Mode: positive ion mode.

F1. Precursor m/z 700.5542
strong (>30%): 133.0857 [C6H13O3+] 89.0595 [C4H9O2+]
medium (5-30%): 683.5287 [C36H75O11+] 313.3092 [C20H41O2+] 177.1118 [C8H17O4+] 130.0861 117.0908 [C6H13O2+] 97.1010 [C7H13+] 87.0439 [C4H7O2+] 85.1010 [C6H13+] 83.0854 [C6H11+] 73.0647 [C4H9O+] 71.0855 [C5H11+] 57.0701 [C4H9+]
weak (<5%): 700.5566 [precursor] 459.2793 357.3352 283.1747 221.1379 175.0963 161.1170 131.0702 111.1167 107.0701 99.1166 90.0629 69.0699 [C5H9+] 59.0493
Call: [M+NH4]+ of C36H74O11; a weak lead is CCCCCCCCCCCCCCCCOCCOCCOCCOCCOCCOCCOCCOCCOCCOCCO or something close to it. Class: Organooxygen compounds. Retention time: 520 s.
Candidates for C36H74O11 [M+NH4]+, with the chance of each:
  CCCCCCCCCCCCCCCCOCCOCCOCCOCCOCCOCCOCCOCCOCCOCCO (0.40)
  none of these (0.60)

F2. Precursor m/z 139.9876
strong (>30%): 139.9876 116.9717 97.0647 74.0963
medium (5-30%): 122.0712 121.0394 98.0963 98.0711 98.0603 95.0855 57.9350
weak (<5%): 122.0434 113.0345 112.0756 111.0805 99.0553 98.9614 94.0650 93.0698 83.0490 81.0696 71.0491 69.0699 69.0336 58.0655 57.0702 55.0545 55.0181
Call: Reads as inorganic or metal-containing ion. A better scan would help confirm this. Retention time: 523 s.

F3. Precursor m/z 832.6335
strong (>30%): 133.0857 [C6H13O3+] 89.0596 [C4H9O2+]
medium (5-30%): 313.3092 [C20H41O2+] 177.1119 [C8H17O4+] 130.0861 117.0908 [C6H13O2+] 97.1011 [C7H13+] 87.0439 [C4H7O2+] 85.1011 [C6H13+] 83.0854 [C6H11+] 73.0647 [C4H9O+] 71.0855 [C5H11+]
weak (<5%): 832.6308 [precursor] 815.6112 357.3354 283.1749 227.1280 221.1385 175.0965 161.1169 134.0891 131.0701 [C6H11O3+] 111.1166 [C8H15+] 107.0702 99.1163 90.0630 69.0699 [C5H9+] 59.0493
Call: [M+NH4]+ of C42H86O14; a weak lead is CCCCCCCCCCCCCCCCOCCOCCOCCOCCOCCOCCOCCOCCOCCOCCOCCOCCOCCO or something close to it. Class: Organooxygen compounds. Retention time: 516 s.
Candidates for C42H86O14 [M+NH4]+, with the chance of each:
  CCCCCCCCCCCCCCCCOCCOCCOCCOCCOCCOCCOCCOCCOCCOCCOCCOCCOCCO (0.55)
  none of these (0.45)

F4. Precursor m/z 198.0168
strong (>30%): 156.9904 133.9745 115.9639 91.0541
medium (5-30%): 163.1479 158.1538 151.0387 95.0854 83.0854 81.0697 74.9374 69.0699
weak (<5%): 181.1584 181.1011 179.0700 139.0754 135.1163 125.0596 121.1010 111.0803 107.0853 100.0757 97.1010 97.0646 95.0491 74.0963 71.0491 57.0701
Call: No confident match or formula. Retention time: 526 s.

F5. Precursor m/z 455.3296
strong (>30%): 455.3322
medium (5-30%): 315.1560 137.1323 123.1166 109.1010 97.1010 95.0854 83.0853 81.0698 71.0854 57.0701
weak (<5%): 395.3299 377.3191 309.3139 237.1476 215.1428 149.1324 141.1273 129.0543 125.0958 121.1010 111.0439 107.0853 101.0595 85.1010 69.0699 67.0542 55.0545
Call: Tentative formulas, best first: C33H43O+ 0.68. If C33H43O+: peaks explained: 215.1428 C15H19O+, 149.1324 C11H17+, 141.1273 C9H17O+, 137.1323 C10H17+, 125.0958 C8H13O+, 123.1166 C9H15+, 121.1010 C9H13+, 109.1010 C8H13+, 107.0853 C8H11+, 97.1010 C7H13+, 95.0854 C7H11+, 85.1010 C6H13+, 83.0853 C6H11+, 81.0698 C6H9+, 71.0854 C5H11+, 69.0699 C5H9+, 67.0542 C5H7+, 57.0701 C4H9+, 55.0545 C4H7+. Retention time: 523 s.

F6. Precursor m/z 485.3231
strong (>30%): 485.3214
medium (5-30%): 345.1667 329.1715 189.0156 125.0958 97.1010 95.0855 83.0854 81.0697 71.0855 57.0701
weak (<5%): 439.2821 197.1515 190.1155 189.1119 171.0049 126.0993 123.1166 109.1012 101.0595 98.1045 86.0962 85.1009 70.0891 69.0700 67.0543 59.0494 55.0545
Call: Losses from the precursor: C2H6O to 439.2821. Fragments with one fitting formula: 125.0958 C8H13O+, 123.1166 C9H15+, 109.1012 C8H13+, 101.0595 C5H9O2+, 97.1010 C7H13+, 95.0855 C7H11+, 86.0962 C5H12N+, 85.1009 C6H13+, 83.0854 C6H11+, 81.0697 C6H9+, 71.0855 C5H11+, 69.0700 C5H9+, 67.0543 C5H7+, 59.0494 C3H7O+, 57.0701 C4H9+, 55.0545 C4H7+. Possible markers: 86.0962 (leucine or isoleucine immonium). Retention time: 525 s.

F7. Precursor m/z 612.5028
strong (>30%): 133.0857 89.0596
medium (5-30%): 595.4774 [C32H67O9+] 371.2267 [C16H35O9+] 313.3094 [C20H41O2+] 177.1119 130.0862 117.0908 [C6H13O2+] 97.1011 [C7H13+] 87.0440 [C4H7O2+] 85.1011 [C6H13+] 83.0854 [C6H11+] 73.0647 [C4H9O+] 71.0855 [C5H11+] 57.0701 [C4H9+]
weak (<5%): 612.5047 [precursor] 596.4817 357.3352 283.2626 283.1751 221.1380 111.1167 107.0703 99.1167 69.0699 59.0493
Call: [M+NH4]+ of C32H66O9; a weak lead is CCCCCCCCCCCCCCCCOCCOCCOCCOCCOCCOCCOCCOCCO or something close to it. Class: Organooxygen compounds. Retention time: 522 s.
Candidates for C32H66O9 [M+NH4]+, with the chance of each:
  CCCCCCCCCCCCCCCCOCCOCCOCCOCCOCCOCCOCCOCCO (0.69)
  none of these (0.31)

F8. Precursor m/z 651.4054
strong (>30%): 651.4062 [precursor]
medium (5-30%): 505.3493 [C28H50NaO6+] 463.3021 [C25H44NaO6+] 395.1674 [C18H28NaO8+]
weak (<5%): 491.3322 [C27H48NaO6+] 483.3666 477.3192 311.2933 [C20H39O2+] 227.1270 [C12H19O4+] 211.0938 [C9H16NaO4+] 197.0786 [C8H14NaO4+] 189.1117 [C9H17O4+] 175.0959 [C8H15O4+] 169.0469 [C6H10NaO4+] 133.0859 125.0959 [C8H13O+] 109.1011 [C8H13+] 101.0597 [C5H9O2+] 97.1010 [C7H13+] 95.0854 [C7H11+] 89.0596 87.0441 [C4H7O2+] 85.1009 [C6H13+] 83.0854 [C6H11+] 81.0699 [C6H9+] 71.0855 [C5H11+] 59.0494 [C3H7O+] 57.0701 [C4H9+]
Call: Tentative composition C34H60NaO10+. Retention time: 517 s.

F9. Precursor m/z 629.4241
strong (>30%): 629.4244 [precursor] 483.3673 [C28H51O6+] 227.1274 [C12H19O4+] 189.1119 [C9H17O4+] 125.0960 [C8H13O+] 97.1010 [C7H13+]
medium (5-30%): 441.3205 [C25H45O6+] 373.1862 [C18H29O8+] 313.2735 [C19H37O3+] 245.1378 [C12H21O5+] 213.1114 [C11H17O4+] 185.0805 [C9H13O4+] 175.0964 [C8H15O4+] 129.0548 [C6H9O3+] 111.0440 [C6H7O2+] 109.1012 [C8H13+] 101.0597 [C5H9O2+] 95.0855 [C7H11+] 89.0595 87.0440 [C4H7O2+] 85.1011 [C6H13+] 83.0854 [C6H11+] 81.0699 [C6H9+] 71.0855 [C5H11+] 69.0699 [C5H9+] 67.0543 [C5H7+] 59.0494 [C3H7O+] 57.0701 [C4H9+]
Call: Tentative composition C34H61O10+. Retention time: 521 s.

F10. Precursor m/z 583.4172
strong (>30%): 583.4183 [precursor]
medium (5-30%): 89.0595 85.1011 [C6H13+] 71.0855 [C5H11+] 57.0701 [C4H9+]
weak (<5%): 543.2934 315.2890 [C19H39O3+] 283.2622 [C18H35O2+] 257.2472 [C16H33O2+] 255.2315 [C16H31O2+] 133.0862 131.1065 [C7H15O2+] 130.0861 125.0959 [C8H13O+] 117.0910 [C6H13O2+] 111.0440 [C6H7O2+] 103.0387 [C4H7O3+] 101.0596 [C5H9O2+] 97.1011 [C7H13+] 95.0855 [C7H11+] 87.0439 [C4H7O2+] 83.0855 [C6H11+] 81.0698 [C6H9+] 73.0648 [C4H9O+] 70.0230 69.0699 [C5H9+] 59.0493 [C3H7O+] 55.0546 [C4H7+]
Call: Tentative composition C33H59O8+. Another ion of the same compound would help confirm this. Retention time: 528 s.

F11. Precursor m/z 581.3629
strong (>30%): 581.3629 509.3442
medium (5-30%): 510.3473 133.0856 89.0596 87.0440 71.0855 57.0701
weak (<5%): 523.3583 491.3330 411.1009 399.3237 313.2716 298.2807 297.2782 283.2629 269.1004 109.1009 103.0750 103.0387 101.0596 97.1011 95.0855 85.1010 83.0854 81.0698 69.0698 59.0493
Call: Fragments with one fitting formula: 133.0856 C6H13O3+, 109.1009 C8H13+, 103.0750 C5H11O2+, 103.0387 C4H7O3+, 101.0596 C5H9O2+, 97.1011 C7H13+, 95.0855 C7H11+, 89.0596 C4H9O2+, 87.0440 C4H7O2+, 85.1010 C6H13+, 83.0854 C6H11+, 81.0698 C6H9+, 71.0855 C5H11+, 69.0698 C5H9+, 59.0493 C3H7O+, 57.0701 C4H9+. Possible markers: 89.0596 (polyethylene glycol unit). Retention time: 517 s.

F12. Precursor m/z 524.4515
strong (>30%): 133.0857 89.0595
medium (5-30%): 507.4249 [C28H59O7+] 283.1747 [C12H27O7+] 177.1119 130.0862 97.1010 [C7H13+] 85.1011 [C6H13+] 83.0854 [C6H11+] 71.0855 [C5H11+] 57.0701 [C4H9+]
weak (<5%): 508.4265 357.3355 313.3094 239.1484 195.1230 117.0907 111.1167 107.0702 99.1166 87.0440 81.0698 73.0647 [C4H9O+] 69.0699 [C5H9+]
Call: [M+NH4]+ of C28H58O7; a weak lead is CCCCCCCCCCCCCCCCOCCOCCOCCOCCOCCOCCO or something close to it. Class: Organooxygen compounds. Retention time: 525 s.
Candidates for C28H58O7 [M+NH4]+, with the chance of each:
  CCCCCCCCCCCCCCCCOCCOCCOCCOCCOCCOCCO (0.55)
  none of these (0.45)

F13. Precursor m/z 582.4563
strong (>30%): 103.0388 [C4H7O3+] 101.0596 [C5H9O2+] 89.0595 [C4H9O2+] 87.0439 [C4H7O2+] 71.0855 [C5H11+] 57.0701 [C4H9+]
medium (5-30%): 565.4302 [C30H61O9+] 341.1793 [C14H29O9+] 313.3085 [C20H41O2+] 283.2624 [C18H35O2+] 235.1174 [C10H19O6+] 191.0910 [C8H15O5+] 177.1115 [C8H17O4+] 175.0966 [C8H15O4+] 147.1012 [C7H15O3+] 147.0647 [C6H11O4+] 133.0857 [C6H13O3+] 131.0699 [C6H11O3+] 117.0909 [C6H13O2+] 109.1010 [C8H13+] 103.0752 [C5H11O2+] 97.1010 [C7H13+] 95.0854 [C7H11+] 85.1010 [C6H13+] 83.0853 [C6H11+] 73.0647 [C4H9O+] 69.0698 [C5H9+] 59.0493 [C3H7O+]
Call: [M+NH4]+ of C30H60O9; a weak lead is CCCCCCCCCCCCCCCCOCCOCCOCCOCCOCCOCCOCC(=O)O or something close to it. Class: Carboxylic acids and derivatives. Retention time: 520 s.
Candidates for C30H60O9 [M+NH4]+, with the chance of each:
  CCCCCCCCCCCCCCCCOCCOCCOCCOCCOCCOCCOCC(=O)O (0.61)
  none of these (0.39)

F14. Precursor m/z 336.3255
strong (>30%): 336.3257 [precursor] 319.2990 [C22H39O+] 301.2883 [C22H37+] 135.1167 [C10H15+] 123.1166 [C9H15+] 121.1009 [C9H13+] 109.1010 [C8H13+] 97.1010 [C7H13+] 95.0854 [C7H11+] 83.0854 [C6H11+] 81.0698 [C6H9+] 69.0699 [C5H9+] 67.0542 [C5H7+]
medium (5-30%): 320.3022 149.1325 [C11H17+] 137.1323 [C10H17+] 133.1009 [C10H13+] 128.1067 [C7H14NO+] 114.0913 [C6H12NO+] 111.1166 [C8H15+] 111.0802 [C7H11O+] 107.0854 [C8H11+] 100.0755 [C5H10NO+] 97.0647 [C6H9O+] 93.0698 [C7H9+] 71.0854 [C5H11+] 57.0701 [C4H9+] 55.0545 [C4H7+]
Call: A weak lead: FA 22:2 amide, C22H41NO, [M+H]+. Retention time: 527 s.

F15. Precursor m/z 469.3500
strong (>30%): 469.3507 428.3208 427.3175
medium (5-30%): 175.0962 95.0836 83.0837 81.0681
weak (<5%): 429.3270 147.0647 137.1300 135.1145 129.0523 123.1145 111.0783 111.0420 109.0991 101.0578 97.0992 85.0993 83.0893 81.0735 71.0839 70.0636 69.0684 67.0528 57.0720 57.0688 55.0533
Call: Tentative composition C27H49O6+. A better scan would help confirm this. Retention time: 518 s.

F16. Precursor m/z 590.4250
strong (>30%): 555.3881 [C31H55O8+] 317.1587 [C15H25O7+] 313.2733 [C19H37O3+] 227.1275 [C12H19O4+] 189.1119 [C9H17O4+] 125.0959 [C8H13O+]
medium (5-30%): 556.3911 483.3668 [C28H51O6+] 314.2767 299.1484 [C15H23O6+] 228.1314 171.1012 [C9H15O3+] 133.0859 109.1011 [C8H13+] 107.0854 [C8H11+] 101.0597 [C5H9O2+] 97.1011 [C7H13+] 95.0855 [C7H11+] 89.0595 87.0437 [C4H7O2+] 85.1009 [C6H13+] 83.0854 [C6H11+] 81.0698 [C6H9+] 71.0855 [C5H11+] 67.0544 [C5H7+] 59.0493 [C3H7O+] 57.0701 [C4H9+] 55.0544 [C4H7+]
Call: Tentative composition C31H60NO9+. Another ion of the same compound would help confirm this. Retention time: 526 s.

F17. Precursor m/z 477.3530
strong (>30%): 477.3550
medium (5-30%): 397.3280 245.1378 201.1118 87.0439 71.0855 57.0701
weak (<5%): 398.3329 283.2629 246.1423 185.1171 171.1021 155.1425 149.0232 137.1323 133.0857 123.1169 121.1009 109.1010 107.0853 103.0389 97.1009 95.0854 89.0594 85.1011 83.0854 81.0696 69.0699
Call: Fragments with one fitting formula: 155.1425 C10H19O+, 137.1323 C10H17+, 133.0857 C6H13O3+, 123.1169 C9H15+, 121.1009 C9H13+, 109.1010 C8H13+, 107.0853 C8H11+, 103.0389 C4H7O3+, 97.1009 C7H13+, 95.0854 C7H11+, 89.0594 C4H9O2+, 87.0439 C4H7O2+, 85.1011 C6H13+, 83.0854 C6H11+, 81.0696 C6H9+, 71.0855 C5H11+, 69.0699 C5H9+, 57.0701 C4H9+. Possible markers: 89.0594 (polyethylene glycol unit). Retention time: 524 s.

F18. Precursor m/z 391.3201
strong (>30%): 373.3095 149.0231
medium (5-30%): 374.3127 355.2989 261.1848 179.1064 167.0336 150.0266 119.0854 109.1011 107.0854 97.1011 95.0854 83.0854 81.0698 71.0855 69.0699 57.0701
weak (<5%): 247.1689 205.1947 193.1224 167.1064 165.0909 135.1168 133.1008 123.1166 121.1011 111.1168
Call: Ion formula C25H43O3+; adduct and structure open. Retention time: 518 s.

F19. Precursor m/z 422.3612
strong (>30%): 387.3250 [C26H43O2+]
medium (5-30%): 405.3411 388.3281 369.3146 [C26H41O+] 327.3035 [C24H39+] 195.1227 161.0961 [C11H13O+] 147.0650 137.1326 [C10H17+] 133.0859 129.0545 [C6H9O3+] 123.1166 [C9H15+] 121.0648 [C8H9O+] 111.0439 [C6H7O2+] 109.1010 [C8H13+] 107.0853 [C8H11+] 101.0596 [C5H9O2+] 97.1011 [C7H13+] 95.0854 [C7H11+] 89.0596 85.1010 [C6H13+] 83.0854 [C6H11+] 81.0698 [C6H9+] 71.0855 [C5H11+] 69.0699 [C5H9+] 67.0542 [C5H7+] 57.0701 [C4H9+] 55.0545 [C4H7+]
Call: Tentative composition C26H48NO3+. Retention time: 521 s.

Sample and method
Source given for the study: built environment
Instrument: Q Exactive
Extract: 50% ethanol
Method: C18 positive ESI Q Exactive Plus
Surface location: stair_handrail
Setting: research building
Material: metal surface swab
Dataset: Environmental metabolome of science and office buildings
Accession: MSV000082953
